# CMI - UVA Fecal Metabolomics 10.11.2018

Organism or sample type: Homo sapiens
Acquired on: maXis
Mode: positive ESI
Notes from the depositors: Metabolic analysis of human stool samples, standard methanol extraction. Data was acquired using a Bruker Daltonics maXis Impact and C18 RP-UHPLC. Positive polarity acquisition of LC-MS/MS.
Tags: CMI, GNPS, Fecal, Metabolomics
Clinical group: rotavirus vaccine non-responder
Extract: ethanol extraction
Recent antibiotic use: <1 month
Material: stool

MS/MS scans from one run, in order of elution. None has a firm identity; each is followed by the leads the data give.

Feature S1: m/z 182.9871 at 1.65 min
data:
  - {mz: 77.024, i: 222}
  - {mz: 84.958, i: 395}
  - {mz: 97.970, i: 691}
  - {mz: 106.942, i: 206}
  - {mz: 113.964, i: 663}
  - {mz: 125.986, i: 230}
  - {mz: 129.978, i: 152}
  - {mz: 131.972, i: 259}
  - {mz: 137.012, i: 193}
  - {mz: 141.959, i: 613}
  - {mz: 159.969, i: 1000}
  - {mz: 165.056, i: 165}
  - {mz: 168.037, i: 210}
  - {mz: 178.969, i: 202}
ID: Reads as inorganic or metal-containing ion. A better scan would help confirm this.

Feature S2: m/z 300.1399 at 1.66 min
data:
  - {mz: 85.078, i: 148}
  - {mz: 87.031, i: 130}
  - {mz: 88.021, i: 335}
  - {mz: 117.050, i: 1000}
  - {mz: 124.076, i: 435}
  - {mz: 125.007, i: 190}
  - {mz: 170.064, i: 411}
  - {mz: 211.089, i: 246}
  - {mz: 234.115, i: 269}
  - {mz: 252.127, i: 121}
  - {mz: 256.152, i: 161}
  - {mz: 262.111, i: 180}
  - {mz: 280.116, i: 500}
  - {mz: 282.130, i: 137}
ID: Ion C13H22N3O3S+, likely [M+H]+ of C13H21N3O3S; structure open. A better scan would help confirm this.
Fragment ions: 88.021 C3H6NS+; 117.050 C4H9N2S+; 124.076 C7H10NO+; 125.007 C6H5OS+; 170.064 C8H12NOS+; 282.130 C13H20N3O2S+ (H2O lost)

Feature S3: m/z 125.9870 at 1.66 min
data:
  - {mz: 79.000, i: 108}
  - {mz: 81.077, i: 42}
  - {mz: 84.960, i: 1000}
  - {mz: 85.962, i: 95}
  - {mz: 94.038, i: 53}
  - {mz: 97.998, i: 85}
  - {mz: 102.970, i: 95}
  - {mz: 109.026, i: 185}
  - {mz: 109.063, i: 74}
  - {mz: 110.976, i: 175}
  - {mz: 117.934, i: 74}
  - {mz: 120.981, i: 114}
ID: Reads as inorganic or metal-containing ion.

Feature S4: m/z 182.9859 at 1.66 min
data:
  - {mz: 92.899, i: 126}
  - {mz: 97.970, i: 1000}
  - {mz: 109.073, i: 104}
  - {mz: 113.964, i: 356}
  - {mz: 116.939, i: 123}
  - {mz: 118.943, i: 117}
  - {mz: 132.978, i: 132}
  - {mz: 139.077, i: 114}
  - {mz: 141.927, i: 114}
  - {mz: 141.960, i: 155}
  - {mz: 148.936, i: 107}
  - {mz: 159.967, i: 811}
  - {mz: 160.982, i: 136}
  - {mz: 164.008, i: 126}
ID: Reads as inorganic or metal-containing ion. A better scan would help confirm this.

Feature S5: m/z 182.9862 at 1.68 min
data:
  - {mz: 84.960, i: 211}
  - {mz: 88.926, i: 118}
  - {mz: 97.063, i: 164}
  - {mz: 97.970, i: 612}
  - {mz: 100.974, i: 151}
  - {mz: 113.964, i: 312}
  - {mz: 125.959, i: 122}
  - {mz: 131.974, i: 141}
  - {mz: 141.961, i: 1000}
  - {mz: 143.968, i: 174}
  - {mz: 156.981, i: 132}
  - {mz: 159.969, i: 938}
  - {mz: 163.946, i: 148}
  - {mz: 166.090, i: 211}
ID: Reads as inorganic or metal-containing ion. A better scan would help confirm this.

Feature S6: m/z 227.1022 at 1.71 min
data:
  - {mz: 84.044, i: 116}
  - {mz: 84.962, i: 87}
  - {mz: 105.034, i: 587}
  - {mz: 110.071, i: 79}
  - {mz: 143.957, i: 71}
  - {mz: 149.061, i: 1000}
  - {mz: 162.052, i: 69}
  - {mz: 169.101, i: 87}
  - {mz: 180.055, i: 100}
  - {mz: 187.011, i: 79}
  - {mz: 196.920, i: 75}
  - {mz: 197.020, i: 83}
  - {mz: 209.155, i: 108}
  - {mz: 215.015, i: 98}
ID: Tentative composition C10H15N2O4+.
Fragment ions: 84.044 C4H6NO+; 105.034 C7H5O+; 149.061 C9H9O2+ (CH6N2O2 lost)

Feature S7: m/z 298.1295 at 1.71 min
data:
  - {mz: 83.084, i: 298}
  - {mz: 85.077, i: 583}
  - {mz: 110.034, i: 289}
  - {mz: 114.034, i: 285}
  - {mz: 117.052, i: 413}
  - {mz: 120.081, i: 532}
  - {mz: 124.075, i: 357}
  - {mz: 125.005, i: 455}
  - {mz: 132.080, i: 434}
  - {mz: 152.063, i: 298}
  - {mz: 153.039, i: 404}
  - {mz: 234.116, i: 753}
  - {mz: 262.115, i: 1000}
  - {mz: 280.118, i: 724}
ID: Tentative composition C14H20NO6+. Some main peaks are unassigned, so the spectrum may be mixed.

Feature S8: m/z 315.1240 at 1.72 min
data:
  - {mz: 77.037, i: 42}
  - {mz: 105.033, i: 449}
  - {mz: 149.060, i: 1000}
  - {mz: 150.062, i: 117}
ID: [M+H]+ of C18H18O5, probably Diethylene glycol dibenzoate, O=C(OCCOCCOC(=O)c1ccccc1)c1ccccc1. A better scan would help confirm this.
Chance of each structure for C18H18O5 [M+H]+: Diethylene glycol dibenzoate, O=C(OCCOCCOC(=O)c1ccccc1)c1ccccc1, p=0.77; not listed, p=0.23
Fragment ions: 105.033 C7H5O+ benzoyl; 149.060 C9H9O2+

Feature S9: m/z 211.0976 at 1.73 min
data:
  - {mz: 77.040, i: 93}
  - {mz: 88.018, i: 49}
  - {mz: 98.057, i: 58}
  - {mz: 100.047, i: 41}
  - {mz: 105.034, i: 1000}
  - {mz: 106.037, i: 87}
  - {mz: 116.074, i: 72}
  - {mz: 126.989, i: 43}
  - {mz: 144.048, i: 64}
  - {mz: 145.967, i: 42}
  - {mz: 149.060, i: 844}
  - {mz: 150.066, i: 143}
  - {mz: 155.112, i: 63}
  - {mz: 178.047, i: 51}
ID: [M+H]+ of C11H14O4, probably 2-(2-Hydroxyethoxy)ethyl benzoate, O=C(OCCOCCO)c1ccccc1. A better scan would help confirm this.
Chance of each structure for C11H14O4 [M+H]+: 2-(2-Hydroxyethoxy)ethyl benzoate, O=C(OCCOCCO)c1ccccc1, p=0.77; not listed, p=0.23
Fragment ions: 77.040 C6H5+ phenyl; 105.034 C7H5O+ benzoyl; 149.060 C9H9O2+ (C2H6O2 lost)

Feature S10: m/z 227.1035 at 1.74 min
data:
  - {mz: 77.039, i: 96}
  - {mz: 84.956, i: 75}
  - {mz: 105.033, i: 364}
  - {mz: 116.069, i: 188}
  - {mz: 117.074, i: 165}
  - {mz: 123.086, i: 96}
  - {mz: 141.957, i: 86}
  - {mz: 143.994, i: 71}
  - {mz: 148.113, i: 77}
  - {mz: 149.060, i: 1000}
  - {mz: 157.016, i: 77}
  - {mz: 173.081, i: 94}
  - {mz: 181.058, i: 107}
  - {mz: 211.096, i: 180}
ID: Tentative composition C10H15N2O4+.
Fragment ions: 77.039 C6H5+; 105.033 C7H5O+; 149.060 C9H9O2+ (CH6N2O2 lost); 173.081 C8H13O4+ (C2H2N2 lost)

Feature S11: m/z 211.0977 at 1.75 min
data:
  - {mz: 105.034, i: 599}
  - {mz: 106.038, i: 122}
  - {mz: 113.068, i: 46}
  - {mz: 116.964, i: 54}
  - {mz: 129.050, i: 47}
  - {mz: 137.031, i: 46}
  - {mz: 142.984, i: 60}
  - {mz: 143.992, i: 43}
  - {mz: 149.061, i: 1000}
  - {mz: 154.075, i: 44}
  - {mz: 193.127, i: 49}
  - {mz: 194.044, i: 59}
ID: Tentatively 2-(2-Hydroxyethoxy)ethyl benzoate, O=C(OCCOCCO)c1ccccc1 (C11H14O4, [M+H]+). A better scan would help confirm this.
Chance of each structure for C11H14O4 [M+H]+: 2-(2-Hydroxyethoxy)ethyl benzoate, O=C(OCCOCCO)c1ccccc1, p=0.66; not listed, p=0.34
Fragment ions: 105.034 C7H5O+; 149.061 C9H9O2+ (C2H6O2 lost)

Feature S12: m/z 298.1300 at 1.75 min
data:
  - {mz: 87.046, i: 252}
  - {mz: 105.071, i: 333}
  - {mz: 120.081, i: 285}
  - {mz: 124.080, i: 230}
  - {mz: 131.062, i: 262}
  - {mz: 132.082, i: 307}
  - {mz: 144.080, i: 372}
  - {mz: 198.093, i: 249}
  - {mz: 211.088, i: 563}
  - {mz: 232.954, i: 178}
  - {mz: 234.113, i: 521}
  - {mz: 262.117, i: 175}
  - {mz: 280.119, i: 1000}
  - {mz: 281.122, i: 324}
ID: Tentative composition C14H20NO6+. A better scan would help confirm this.

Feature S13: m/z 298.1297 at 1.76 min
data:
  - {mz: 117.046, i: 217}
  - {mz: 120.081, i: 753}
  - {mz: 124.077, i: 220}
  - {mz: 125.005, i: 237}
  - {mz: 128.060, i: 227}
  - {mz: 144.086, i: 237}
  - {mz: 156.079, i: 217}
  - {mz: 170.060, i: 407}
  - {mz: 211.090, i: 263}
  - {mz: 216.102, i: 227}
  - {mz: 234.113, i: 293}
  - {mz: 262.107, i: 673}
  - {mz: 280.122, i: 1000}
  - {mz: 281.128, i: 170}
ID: Tentative composition C14H20NO6+.

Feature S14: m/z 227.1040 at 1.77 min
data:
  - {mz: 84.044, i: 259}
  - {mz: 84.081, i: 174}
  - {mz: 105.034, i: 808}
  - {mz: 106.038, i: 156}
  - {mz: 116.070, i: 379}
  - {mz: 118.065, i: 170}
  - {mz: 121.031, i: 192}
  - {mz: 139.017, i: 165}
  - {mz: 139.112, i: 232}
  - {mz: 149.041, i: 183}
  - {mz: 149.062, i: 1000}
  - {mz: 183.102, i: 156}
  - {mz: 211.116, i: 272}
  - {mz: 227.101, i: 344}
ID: Tentative composition C10H15N2O4+.

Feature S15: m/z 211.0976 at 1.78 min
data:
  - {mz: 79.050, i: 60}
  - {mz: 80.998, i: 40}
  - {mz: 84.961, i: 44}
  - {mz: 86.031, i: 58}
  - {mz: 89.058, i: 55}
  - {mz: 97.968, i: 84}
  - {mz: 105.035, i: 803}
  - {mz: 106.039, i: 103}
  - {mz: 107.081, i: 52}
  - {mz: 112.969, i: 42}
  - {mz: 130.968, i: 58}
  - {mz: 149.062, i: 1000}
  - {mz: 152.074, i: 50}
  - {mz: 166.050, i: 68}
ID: [M+H]+ of C11H14O4, probably 2-(2-Hydroxyethoxy)ethyl benzoate, O=C(OCCOCCO)c1ccccc1. A better scan would help confirm this.
Chance of each structure for C11H14O4 [M+H]+: 2-(2-Hydroxyethoxy)ethyl benzoate, O=C(OCCOCCO)c1ccccc1, p=0.77; not listed, p=0.23
Fragment ions: 80.998 C4HO2+; 105.035 C7H5O+ benzoyl; 149.062 C9H9O2+ (C2H6O2 lost)

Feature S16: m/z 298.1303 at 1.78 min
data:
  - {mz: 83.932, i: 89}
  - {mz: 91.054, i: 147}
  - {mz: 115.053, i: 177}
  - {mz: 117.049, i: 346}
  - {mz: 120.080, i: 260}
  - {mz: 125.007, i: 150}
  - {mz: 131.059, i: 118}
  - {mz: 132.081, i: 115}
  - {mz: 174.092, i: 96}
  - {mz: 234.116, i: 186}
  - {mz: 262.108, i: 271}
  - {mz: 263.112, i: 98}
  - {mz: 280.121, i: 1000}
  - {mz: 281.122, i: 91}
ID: Tentative composition C14H20NO6+.
Fragment ions: 91.054 C7H7+; 115.053 C9H7+; 120.080 C8H10N+; 125.007 C2H5O6+; 132.081 C9H10N+; 174.092 C11H12NO+; 234.116 C13H16NO3+ (CH2O2 + H2O lost); 262.108 C14H16NO4+ (2 H2O lost); 280.121 C14H18NO5+ (H2O lost)

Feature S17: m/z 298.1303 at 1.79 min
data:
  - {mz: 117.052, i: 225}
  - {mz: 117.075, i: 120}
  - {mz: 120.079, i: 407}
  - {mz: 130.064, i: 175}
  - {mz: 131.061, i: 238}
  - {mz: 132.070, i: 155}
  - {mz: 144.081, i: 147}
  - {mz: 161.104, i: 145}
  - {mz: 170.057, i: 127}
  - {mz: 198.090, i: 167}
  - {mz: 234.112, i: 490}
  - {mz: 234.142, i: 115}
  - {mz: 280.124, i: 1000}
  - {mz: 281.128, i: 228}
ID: The ion is C14H20NO6+. A better scan would help confirm this.

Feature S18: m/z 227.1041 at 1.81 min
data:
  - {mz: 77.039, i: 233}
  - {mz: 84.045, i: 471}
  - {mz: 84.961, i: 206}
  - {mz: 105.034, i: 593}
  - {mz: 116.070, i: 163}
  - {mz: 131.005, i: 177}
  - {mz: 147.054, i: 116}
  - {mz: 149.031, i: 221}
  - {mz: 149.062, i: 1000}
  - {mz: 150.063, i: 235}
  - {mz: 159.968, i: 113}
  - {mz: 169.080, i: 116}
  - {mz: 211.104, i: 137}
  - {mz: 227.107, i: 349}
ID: Tentative composition C10H15N2O4+. A better scan would help confirm this.
Fragment ions: 77.039 C6H5+; 84.045 C4H6NO+; 105.034 C7H5O+; 116.070 C5H10NO2+; 149.062 C9H9O2+ (CH6N2O2 lost)

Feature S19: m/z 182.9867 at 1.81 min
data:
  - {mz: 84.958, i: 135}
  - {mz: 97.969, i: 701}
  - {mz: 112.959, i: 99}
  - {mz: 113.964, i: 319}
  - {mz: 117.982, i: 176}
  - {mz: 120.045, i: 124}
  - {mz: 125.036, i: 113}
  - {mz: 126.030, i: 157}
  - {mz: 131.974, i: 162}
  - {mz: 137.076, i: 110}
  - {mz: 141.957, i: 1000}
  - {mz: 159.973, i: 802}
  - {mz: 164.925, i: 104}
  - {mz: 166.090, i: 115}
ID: Reads as inorganic or metal-containing ion.

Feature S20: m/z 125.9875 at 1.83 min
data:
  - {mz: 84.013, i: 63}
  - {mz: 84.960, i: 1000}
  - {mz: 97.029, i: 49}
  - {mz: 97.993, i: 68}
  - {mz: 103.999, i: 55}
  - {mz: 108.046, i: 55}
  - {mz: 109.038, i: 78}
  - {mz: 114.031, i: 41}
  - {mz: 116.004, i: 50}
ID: Reads as inorganic or metal-containing ion. A better scan would help confirm this.

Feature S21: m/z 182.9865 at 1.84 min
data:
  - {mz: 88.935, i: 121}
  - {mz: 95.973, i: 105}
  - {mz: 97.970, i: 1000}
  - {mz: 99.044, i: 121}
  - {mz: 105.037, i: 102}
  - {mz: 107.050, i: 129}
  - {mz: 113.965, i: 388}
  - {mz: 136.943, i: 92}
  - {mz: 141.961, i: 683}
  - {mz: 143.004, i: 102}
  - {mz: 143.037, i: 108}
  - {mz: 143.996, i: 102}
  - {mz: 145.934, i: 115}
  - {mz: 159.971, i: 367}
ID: Reads as inorganic or metal-containing ion. A better scan would help confirm this.

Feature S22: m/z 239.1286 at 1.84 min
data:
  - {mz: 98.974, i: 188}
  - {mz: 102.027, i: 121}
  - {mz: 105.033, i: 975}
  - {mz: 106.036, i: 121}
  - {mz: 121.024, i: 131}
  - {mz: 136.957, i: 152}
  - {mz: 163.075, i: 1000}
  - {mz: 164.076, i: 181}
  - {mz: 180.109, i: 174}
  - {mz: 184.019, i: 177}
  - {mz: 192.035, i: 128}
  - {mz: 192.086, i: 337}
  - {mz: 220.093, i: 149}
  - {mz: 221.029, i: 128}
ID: Tentative composition C13H19O4+. A better scan would help confirm this. Some main peaks are unassigned, so the spectrum may be mixed.

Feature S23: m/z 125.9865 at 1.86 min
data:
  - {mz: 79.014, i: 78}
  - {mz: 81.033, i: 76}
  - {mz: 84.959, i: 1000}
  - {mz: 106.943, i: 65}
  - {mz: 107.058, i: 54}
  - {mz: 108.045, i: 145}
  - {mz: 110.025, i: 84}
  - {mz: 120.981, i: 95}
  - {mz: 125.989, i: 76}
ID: Reads as calcium adduct ion (CaC3H4NO2+).

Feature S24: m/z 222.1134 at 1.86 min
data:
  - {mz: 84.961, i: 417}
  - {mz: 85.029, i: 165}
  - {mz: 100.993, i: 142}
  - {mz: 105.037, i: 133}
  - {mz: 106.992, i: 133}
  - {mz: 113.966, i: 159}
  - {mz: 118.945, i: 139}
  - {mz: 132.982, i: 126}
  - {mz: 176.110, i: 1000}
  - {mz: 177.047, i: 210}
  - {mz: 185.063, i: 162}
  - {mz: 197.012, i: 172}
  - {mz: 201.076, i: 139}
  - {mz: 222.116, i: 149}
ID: Ion C12H16NO3+, likely [M+H]+ of C12H15NO3; structure open. Some main peaks are unassigned, so the spectrum may be mixed.

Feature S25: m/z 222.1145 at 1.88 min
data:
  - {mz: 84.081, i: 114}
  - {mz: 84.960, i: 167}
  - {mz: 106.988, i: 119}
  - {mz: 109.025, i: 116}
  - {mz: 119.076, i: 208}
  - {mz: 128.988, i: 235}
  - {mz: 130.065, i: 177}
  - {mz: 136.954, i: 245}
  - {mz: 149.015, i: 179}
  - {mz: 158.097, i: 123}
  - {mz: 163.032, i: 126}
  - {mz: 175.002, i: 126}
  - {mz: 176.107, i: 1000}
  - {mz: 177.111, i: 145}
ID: Tentative composition C12H16NO3+.

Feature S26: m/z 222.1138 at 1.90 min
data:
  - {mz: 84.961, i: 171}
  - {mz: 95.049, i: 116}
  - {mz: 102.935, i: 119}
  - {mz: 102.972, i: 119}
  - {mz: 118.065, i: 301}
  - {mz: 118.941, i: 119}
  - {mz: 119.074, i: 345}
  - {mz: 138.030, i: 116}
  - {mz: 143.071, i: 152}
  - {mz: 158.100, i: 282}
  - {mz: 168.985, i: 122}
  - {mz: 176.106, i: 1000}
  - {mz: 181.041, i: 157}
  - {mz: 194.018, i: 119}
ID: Ion C12H16NO3+, likely [M+H]+ of C12H15NO3; structure open.

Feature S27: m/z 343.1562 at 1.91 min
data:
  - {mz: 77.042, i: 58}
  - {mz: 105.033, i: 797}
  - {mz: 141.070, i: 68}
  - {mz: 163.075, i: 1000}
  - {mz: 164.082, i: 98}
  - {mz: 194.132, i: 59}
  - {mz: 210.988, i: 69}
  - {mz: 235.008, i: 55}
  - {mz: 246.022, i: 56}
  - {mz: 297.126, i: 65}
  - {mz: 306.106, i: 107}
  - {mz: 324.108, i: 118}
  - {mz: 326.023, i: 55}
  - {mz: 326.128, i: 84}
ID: Likely Di(propylene glycol) dibenzoate, CC(COCC(C)OC(=O)c1ccccc1)OC(=O)c1ccccc1 or a close isomer (C20H22O5, [M+H]+). Class: Benzene and substituted derivatives.
Chance of each structure for C20H22O5 [M+H]+: Di(propylene glycol) dibenzoate, CC(COCC(C)OC(=O)c1ccccc1)OC(=O)c1ccccc1, p=0.43; 3-(3-benzoyloxypropoxy)propyl benzoate, O=C(OCCCOCCCOC(=O)c1ccccc1)c1ccccc1, p=0.09; 2-(2-benzoyloxypropoxy)propyl benzoate, CC(COC(=O)c1ccccc1)OCC(C)OC(=O)c1ccccc1, p=0.09; 3-(2-benzoyloxypropoxy)propyl benzoate, CC(COCCCOC(=O)c1ccccc1)OC(=O)c1ccccc1, p=0.05; not listed, p=0.34
Fragment ions: 105.033 C7H5O+; 141.070 C11H9+; 163.075 C10H11O2+

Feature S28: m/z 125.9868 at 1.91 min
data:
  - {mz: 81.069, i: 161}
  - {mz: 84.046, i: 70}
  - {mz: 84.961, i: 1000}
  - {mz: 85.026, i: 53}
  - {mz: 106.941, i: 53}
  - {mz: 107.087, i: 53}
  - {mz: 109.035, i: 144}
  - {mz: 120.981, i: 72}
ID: Reads as inorganic or metal-containing ion.

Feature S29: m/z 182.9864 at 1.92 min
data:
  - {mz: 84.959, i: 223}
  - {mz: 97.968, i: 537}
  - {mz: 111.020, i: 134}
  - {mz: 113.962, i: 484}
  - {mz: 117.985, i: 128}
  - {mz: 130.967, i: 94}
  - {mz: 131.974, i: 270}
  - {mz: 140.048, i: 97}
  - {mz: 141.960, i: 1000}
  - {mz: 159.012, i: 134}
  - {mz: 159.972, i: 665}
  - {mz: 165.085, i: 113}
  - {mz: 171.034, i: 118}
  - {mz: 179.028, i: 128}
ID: Reads as inorganic or metal-containing ion. A better scan would help confirm this.
